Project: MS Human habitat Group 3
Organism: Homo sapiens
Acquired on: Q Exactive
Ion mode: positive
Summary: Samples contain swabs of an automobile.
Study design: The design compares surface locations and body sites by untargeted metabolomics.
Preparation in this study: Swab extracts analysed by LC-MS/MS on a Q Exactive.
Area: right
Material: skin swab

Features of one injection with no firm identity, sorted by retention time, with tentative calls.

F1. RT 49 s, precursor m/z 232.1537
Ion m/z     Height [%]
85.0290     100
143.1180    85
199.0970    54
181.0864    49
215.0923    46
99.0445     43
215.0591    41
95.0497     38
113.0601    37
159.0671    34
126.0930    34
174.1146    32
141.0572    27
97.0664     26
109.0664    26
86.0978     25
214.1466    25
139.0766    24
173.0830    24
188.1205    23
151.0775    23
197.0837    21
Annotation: Composition C11H22NO4+; not identified further.

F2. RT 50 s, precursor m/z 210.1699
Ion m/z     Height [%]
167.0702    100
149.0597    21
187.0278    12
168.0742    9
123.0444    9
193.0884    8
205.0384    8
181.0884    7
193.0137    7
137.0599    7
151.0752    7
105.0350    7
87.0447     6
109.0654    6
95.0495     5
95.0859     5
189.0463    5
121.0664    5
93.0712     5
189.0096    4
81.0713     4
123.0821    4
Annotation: Not annotated.

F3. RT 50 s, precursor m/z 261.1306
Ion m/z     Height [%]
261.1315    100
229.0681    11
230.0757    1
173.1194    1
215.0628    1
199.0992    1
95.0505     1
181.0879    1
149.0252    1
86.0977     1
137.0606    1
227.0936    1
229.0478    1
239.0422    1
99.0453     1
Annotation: Composition C10H22NaO6+; not identified further. This ion alone may not settle the call.

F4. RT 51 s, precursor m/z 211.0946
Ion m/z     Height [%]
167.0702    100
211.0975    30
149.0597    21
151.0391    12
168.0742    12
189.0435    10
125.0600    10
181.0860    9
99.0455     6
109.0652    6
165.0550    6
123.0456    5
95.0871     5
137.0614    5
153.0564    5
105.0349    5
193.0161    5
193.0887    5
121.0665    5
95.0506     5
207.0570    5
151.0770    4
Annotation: Ion formula probably C9H16NaO4+. A better scan would help confirm this.

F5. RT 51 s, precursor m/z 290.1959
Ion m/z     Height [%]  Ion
171.1015    100         C9H15O3+
139.0389    61          C7H7O3+
290.1958    37          precursor
173.1170    34          C9H17O3+
123.0443    30          C7H7O2+
81.0712     13
273.0992    13
165.0570    12
147.0459    10
176.1203    10
172.1074    10
87.0567     7
198.0898    7
267.9940    6
127.0768    6
207.0672    5
95.0503     4
99.0451     4
205.9921    3
89.0246     3
173.0827    3
131.0828    3
Annotation: Ion formula probably C14H28NO5+. A better scan would help confirm this.

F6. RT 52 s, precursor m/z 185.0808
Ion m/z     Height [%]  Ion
125.0599    100         C7H9O2+ (C2H4O2 lost)
141.0910    73          C8H13O2+ (CO2 lost)
168.1018    66
109.0651    57          C7H9O+ (C2H4O3 lost)
97.0652     52          C6H9O+ (C3H4O3 lost)
139.0753    48          C8H11O2+ (CH2O2 lost)
159.0328    47
81.0705     47          C6H9+
141.0547    45          C7H9O3+ (C2H4O lost)
121.0650    43          C8H9O+ (CH2O2 + H2O lost)
102.0918    39
98.0605     38
153.0546    36          C8H9O3+ (CH4O lost)
123.0806    36          C8H11O+ (CH2O3 lost)
167.0726    36
149.0596    34          C9H9O2+ (2 H2O lost)
99.0809     31          C6H11O+ (C3H2O3 lost)
166.0861    29
79.0548     29          C6H7+
127.0770    29
95.0859     26          C7H11+ (C2H2O4 lost)
93.0704     25          C7H9+ (C2H4O4 lost)
Annotation: C9H13O4+; most likely C9H12O4 as [M+H]+. No structure assigned.
Chance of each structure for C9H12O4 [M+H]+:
  Vanylglycol, COc1cc(C(O)CO)ccc1O (0.15)
  other (0.85)

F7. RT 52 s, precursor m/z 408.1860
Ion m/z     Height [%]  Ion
167.0702    100         C9H11O3+
211.0963    16          C11H15O4+
168.0739    11
229.1067    9           C11H17O5+
193.0866    6           C11H13O3+
283.1759    4           C12H27O7+
212.1033    3
85.0294     2
89.0610     2
133.0870    2
Annotation: [M+NH4]+ of C17H26O10; a weak lead is COc1cc(CC(O)CO)cc(OC)c1OC1OC(CO)C(O)C(O)C1O or something close to it.
Chance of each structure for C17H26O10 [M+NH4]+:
  COc1cc(CC(O)CO)cc(OC)c1OC1OC(CO)C(O)C(O)C1O (0.53)
  Todatriol glucoside, COc1cc(CC(O)COC2OC(CO)C(O)C(O)C2O)cc(O)c1OC (0.10)
  COc1cc(CC(O)COC2OC(CO)C(O)C(O)C2O)cc(OC)c1O (0.06)
  other (0.31)

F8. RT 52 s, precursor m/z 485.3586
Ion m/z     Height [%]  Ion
485.3583    100         precursor
102.0917    88          C5H12NO+
184.1696    70          C11H22NO+
302.1960    18          C15H28NO5+
185.1758    11
84.0821     11
140.0698    9
123.1185    8
385.2762    4           C25H37O3+
103.0957    3
128.1081    3
324.2217    2
202.1102    2
203.0539    2
195.8209    2
384.2550    2
321.8770    2
304.1438    2
128.1233    2
260.2639    2
356.9512    2
94.8586     2
Annotation: Tentatively CC1(C)CC(OC(=O)CCC(=O)OC2CC(C)(C)N(CCO)C(C)(C)C2)CC(C)(C)N1CCO (C26H48N2O6, [M+H]+). A better scan would help confirm this.
Chance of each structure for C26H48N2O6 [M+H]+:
  CC1(C)CC(OC(=O)CCC(=O)OC2CC(C)(C)N(CCO)C(C)(C)C2)CC(C)(C)N1CCO (0.65)
  CCON1C(C)(C)CC(OC(=O)CCC(=O)OC2CC(C)(C)N(OCC)C(C)(C)C2)CC1(C)C (0.04)
  other (0.31)
